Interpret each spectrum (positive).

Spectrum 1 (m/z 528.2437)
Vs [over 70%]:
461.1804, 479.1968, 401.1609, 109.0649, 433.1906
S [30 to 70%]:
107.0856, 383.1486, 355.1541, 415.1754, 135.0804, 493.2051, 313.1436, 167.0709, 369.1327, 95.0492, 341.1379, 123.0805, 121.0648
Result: Best ion formula, uncertain: C25H38NO11+. This scan alone may not settle the call. Eluted at 471 s.
Annotated peaks: 461.1804 = C24H29O9+; 415.1754 = C23H27O7+; 401.1609 = C22H25O7+; 383.1486 = C22H23O6+; 167.0709 = C9H11O3+; 135.0804 = C9H11O+; 123.0805 = C8H11O+; 121.0648 = C8H9O+; 109.0649 = C7H9O+; 107.0856 = C8H11+; 95.0492 = C6H7O+

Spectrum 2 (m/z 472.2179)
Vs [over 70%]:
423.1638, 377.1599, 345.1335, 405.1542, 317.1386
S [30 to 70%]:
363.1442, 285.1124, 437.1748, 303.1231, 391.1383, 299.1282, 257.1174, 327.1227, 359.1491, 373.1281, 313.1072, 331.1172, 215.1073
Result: Ion C22H34NO10+, likely [M+NH4]+ of C22H30O10; structure open. Eluted at 470 s.
Annotated peaks: 405.1542 = C21H25O8+; 391.1383 = C20H23O8+; 377.1599 = C20H25O7+; 373.1281 = C20H21O7+; 363.1442 = C19H23O7+; 359.1491 = C20H23O6+; 345.1335 = C19H21O6+; 327.1227 = C19H19O5+; 257.1174 = C16H17O3+; 215.1073 = C14H15O2+

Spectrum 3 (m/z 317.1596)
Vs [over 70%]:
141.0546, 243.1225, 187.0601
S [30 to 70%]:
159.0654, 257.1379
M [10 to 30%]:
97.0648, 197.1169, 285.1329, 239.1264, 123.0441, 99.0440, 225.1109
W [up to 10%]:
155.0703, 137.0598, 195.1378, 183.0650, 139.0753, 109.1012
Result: Ion C15H25O7+, likely [M+H]+ of C15H24O7; structure open. Eluted at 472 s.
Annotated peaks: 285.1329 = C14H21O6+; 257.1379 = C13H21O5+; 243.1225 = C12H19O5+; 197.1169 = C11H17O3+; 195.1378 = C12H19O2+; 187.0601 = C8H11O5+; 183.0650 = C9H11O4+; 159.0654 = C7H11O4+; 155.0703 = C8H11O3+; 141.0546 = C7H9O3+; 139.0753 = C8H11O2+; 137.0598 = C8H9O2+; 123.0441 = C7H7O2+; 109.1012 = C8H13+; 99.0440 = C5H7O2+; 97.0648 = C6H9O+

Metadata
Source given for the study: environmental samples
MS platform: Q Exactive
Study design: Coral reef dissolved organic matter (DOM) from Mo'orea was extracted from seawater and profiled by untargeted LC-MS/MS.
Setting: coral reef, Mo'orea
Method: Q Exactive LC-MS/MS, PPL extract
Material: seawater DOM (PPL extract)
Dataset: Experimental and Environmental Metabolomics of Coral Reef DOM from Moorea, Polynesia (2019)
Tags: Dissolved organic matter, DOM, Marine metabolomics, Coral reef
